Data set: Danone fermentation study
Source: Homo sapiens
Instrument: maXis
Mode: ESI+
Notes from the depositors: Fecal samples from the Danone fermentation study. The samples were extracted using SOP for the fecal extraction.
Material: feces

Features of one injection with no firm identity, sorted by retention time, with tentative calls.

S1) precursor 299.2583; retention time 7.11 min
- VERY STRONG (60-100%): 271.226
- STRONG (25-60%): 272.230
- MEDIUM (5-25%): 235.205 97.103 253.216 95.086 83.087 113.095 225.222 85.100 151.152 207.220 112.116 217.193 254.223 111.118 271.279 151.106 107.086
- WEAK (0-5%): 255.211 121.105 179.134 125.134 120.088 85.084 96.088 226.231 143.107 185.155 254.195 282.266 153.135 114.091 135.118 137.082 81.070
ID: Main product ions: 271.226 C16H31O3+, 253.216 C16H29O2+, 235.205 C16H27O+. C18H35O3+; most likely C18H34O3 as [M+H]+. No structure assigned.
Possible structures for C18H34O3 [M+H]+ (probability): FA 18:1+1O, CCCCCCCCC1OC1CCCCCCCC(=O)O, p=0.10 | 12-Oxooctadecanoic acid, CCCCCCC(=O)CCCCCCCCCCC(=O)O, p=0.04 | something else, p=0.86

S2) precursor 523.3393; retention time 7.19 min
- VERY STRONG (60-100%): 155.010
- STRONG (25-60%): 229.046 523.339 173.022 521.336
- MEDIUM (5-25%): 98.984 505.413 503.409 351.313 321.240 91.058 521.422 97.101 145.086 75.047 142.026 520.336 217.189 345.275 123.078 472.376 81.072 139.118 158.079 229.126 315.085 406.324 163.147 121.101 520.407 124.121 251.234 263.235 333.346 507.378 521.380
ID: Best ion formula, uncertain: C31H48NaO5+. Another ion of the same compound would help confirm this.

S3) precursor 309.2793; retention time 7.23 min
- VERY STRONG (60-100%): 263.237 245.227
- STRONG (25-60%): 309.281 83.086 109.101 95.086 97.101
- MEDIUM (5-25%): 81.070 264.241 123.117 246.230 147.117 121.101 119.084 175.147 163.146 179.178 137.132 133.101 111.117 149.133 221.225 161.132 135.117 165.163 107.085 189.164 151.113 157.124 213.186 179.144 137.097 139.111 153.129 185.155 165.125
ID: Ranked ion formulas (unconfirmed): C20H37O2+, score 0.78. Under C20H37O2+: assigned ions: 263.237 C18H31O+, 245.227 C18H29+, 109.101 C8H13+, 97.101 C7H13+, 95.086 C7H11+, 83.086 C6H11+. Precursor loses C2H6O to 263.237.

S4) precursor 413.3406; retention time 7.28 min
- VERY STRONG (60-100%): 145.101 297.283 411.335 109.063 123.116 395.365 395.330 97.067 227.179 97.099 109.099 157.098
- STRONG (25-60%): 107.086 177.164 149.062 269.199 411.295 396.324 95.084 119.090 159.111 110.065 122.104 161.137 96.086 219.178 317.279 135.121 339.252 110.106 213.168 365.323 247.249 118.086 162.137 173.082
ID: Peaks explained: 395.330 C28H43O+, 227.179 C17H23+, 145.101 C11H13+, 123.116 C9H15+. The ion is C28H45O2+.

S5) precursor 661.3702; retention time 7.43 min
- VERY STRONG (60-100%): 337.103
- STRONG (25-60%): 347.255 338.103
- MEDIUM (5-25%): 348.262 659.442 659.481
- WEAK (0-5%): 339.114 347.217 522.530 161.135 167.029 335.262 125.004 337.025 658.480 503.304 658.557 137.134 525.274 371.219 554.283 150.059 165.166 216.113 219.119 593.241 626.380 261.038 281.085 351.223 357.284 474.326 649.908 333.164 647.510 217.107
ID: Ranked ion formulas (unconfirmed): C35H53N2O10+, score 0.17.

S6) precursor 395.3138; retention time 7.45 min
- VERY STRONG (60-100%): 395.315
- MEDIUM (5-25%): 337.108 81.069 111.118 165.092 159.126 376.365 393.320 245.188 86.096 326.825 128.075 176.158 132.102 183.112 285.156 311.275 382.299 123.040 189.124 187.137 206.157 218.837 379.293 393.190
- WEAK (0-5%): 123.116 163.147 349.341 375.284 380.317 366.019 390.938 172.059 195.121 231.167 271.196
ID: Small ions: 132.102 C6H14NO2+, 86.096 C5H12N+, 81.069 C6H9+. Often a marker: 86.096 (leucine or isoleucine immonium); isomers are possible.

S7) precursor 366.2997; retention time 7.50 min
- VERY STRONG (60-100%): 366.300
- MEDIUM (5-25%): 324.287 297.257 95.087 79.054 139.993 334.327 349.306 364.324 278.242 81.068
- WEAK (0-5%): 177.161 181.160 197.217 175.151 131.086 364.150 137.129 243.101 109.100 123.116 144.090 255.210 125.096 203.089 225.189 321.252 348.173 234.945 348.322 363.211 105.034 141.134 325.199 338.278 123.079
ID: Best ion formula, uncertain: C22H40NO3+.

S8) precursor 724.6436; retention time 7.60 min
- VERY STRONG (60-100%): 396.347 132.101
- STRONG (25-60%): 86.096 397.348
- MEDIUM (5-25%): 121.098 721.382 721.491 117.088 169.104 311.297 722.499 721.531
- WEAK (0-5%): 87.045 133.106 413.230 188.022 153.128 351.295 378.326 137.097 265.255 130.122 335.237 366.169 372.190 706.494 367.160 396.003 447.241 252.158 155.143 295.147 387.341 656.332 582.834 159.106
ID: Best ion formula, uncertain: C44H86NO6+.

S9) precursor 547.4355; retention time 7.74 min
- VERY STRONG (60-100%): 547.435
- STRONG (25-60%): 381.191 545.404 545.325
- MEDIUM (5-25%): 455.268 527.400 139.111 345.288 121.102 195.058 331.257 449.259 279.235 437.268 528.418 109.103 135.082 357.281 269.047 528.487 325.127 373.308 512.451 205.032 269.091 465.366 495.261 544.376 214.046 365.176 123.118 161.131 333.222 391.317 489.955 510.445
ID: Best ion formula, uncertain: C34H59O5+. Much of the strong signal is not assigned to this ion.

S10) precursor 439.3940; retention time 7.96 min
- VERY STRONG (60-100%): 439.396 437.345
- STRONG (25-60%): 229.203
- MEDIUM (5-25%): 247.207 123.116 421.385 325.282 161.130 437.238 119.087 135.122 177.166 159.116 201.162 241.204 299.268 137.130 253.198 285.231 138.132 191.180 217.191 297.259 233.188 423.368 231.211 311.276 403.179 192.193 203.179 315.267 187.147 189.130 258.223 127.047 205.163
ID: Small ions: 159.116 C12H15+, 123.116 C9H15+.

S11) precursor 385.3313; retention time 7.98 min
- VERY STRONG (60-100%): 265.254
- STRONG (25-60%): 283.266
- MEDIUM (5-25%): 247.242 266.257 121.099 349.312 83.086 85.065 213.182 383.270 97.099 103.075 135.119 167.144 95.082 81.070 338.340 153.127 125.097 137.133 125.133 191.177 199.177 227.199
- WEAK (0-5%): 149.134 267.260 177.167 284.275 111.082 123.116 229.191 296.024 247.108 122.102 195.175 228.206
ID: The ion is C23H45O4+. A better scan would help confirm this.

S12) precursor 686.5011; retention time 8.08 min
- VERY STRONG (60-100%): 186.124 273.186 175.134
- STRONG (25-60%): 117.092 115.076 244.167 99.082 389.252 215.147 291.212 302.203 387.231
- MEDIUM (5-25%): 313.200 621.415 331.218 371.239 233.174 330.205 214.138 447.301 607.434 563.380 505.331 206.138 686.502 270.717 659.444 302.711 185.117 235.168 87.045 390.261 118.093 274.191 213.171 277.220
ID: Small ions: 117.092 C6H13O2+, 115.076 C6H11O2+, 87.045 C4H7O2+.

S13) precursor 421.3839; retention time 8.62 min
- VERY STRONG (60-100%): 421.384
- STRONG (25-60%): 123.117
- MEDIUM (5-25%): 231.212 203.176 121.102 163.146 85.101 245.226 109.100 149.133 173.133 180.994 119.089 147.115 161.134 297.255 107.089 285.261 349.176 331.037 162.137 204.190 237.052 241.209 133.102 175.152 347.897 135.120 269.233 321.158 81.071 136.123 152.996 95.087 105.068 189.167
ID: Small ions: 123.117 C9H15+, 109.100 C8H13+, 85.101 C6H13+.

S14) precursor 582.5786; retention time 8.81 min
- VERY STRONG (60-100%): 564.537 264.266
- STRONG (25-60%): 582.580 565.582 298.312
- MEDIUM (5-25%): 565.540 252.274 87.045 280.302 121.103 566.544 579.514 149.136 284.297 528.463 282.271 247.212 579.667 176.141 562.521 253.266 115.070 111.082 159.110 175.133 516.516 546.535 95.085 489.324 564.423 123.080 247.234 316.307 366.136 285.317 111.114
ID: Small ions: 95.085 C7H11+, 87.045 C4H7O2+.

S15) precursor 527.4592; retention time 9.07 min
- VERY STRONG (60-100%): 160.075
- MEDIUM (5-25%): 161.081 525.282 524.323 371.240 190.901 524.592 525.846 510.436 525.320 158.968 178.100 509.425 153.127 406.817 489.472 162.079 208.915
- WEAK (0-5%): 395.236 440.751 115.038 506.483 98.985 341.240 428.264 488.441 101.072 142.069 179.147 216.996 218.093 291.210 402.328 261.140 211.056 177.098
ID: [M+H]+ of C34H58N2O2; probably N-lignoceroyl-5-hydroxytryptamide, CCCCCCCCCCCCCCCCCCCCCCCC(=O)NCCc1c[nH]c2ccc(O)cc12 or a near isomer. Likely class: Indoles and derivatives.
Possible structures for C34H58N2O2 [M+H]+ (probability): N-lignoceroyl-5-hydroxytryptamide, CCCCCCCCCCCCCCCCCCCCCCCC(=O)NCCc1c[nH]c2ccc(O)cc12, p=0.45 | something else, p=0.55

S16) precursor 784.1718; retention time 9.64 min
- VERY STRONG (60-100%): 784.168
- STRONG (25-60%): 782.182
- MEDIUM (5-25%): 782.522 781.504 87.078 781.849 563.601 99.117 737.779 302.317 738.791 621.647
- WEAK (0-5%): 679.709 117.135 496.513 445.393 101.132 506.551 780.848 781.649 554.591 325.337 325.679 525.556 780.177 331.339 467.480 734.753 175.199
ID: Small ions: 101.132 C7H17+, 99.117 C7H15+.
